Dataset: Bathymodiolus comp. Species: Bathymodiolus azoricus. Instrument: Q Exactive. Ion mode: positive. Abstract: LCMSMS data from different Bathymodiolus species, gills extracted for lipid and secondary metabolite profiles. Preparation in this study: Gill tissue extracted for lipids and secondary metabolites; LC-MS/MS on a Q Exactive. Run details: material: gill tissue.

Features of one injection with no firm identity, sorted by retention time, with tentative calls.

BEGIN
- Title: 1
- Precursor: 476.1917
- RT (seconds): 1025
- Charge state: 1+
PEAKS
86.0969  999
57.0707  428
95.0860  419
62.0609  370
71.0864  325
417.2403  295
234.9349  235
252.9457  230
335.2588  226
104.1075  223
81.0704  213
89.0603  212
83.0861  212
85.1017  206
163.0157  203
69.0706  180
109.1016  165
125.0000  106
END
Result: Fragments with one fitting formula: 109.1016 C8H13+, 104.1075 C5H14NO+, 95.0860 C7H11+, 89.0603 C4H9O2+, 86.0969 C5H12N+, 85.1017 C6H13+, 83.0861 C6H11+, 81.0704 C6H9+, 71.0864 C5H11+, 69.0706 C5H9+, 62.0609 C2H8NO+. Possible markers: 104.1075 (choline), 89.0603 (polyethylene glycol unit).

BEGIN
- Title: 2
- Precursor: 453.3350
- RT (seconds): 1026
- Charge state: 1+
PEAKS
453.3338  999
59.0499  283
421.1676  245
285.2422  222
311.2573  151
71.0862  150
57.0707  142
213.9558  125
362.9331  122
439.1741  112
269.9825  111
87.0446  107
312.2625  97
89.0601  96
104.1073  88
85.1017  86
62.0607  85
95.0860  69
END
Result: Fragments with one fitting formula: 104.1073 C5H14NO+, 95.0860 C7H11+, 89.0601 C4H9O2+, 87.0446 C4H7O2+, 85.1017 C6H13+, 71.0862 C5H11+, 62.0607 C2H8NO+, 59.0499 C3H7O+, 57.0707 C4H9+. Possible markers: 104.1073 (choline), 89.0601 (polyethylene glycol unit).

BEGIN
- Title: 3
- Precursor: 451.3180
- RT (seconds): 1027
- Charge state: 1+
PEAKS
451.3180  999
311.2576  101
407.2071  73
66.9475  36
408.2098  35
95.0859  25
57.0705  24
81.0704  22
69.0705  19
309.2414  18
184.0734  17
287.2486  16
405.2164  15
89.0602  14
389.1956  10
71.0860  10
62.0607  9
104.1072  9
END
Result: Ion formula probably C28H44NaO3+. This ion alone may not settle the call.
Peaks:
57.0705 C4H9+
69.0705 C5H9+
71.0860 C5H11+
81.0704 C6H9+
95.0859 C7H11+
309.2414 C17H34NaO3+
451.3180 precursor
